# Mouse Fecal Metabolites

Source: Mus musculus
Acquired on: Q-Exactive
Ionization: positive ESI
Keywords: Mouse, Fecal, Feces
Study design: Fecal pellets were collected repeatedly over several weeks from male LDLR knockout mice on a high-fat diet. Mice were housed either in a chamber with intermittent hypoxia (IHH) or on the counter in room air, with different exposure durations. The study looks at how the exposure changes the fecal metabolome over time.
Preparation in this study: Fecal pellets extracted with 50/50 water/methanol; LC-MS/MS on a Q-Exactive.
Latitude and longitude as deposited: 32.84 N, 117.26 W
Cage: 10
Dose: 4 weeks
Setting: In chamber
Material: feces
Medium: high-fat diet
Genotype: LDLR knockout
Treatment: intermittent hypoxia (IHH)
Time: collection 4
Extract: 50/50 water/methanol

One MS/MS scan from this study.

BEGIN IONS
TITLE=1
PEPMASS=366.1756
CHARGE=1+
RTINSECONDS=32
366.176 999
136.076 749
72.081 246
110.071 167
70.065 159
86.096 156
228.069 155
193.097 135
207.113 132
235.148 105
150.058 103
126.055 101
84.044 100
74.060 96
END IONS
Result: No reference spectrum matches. No formula scored well. Low-mass fragments fit 86.096 C5H12N+, 84.044 C4H6NO+, 74.060 C3H8NO+, 72.081 C4H10N+, 70.065 C4H8N+. Often a marker: 86.096 (leucine or isoleucine immonium), 70.065 (proline immonium); isomers are possible.
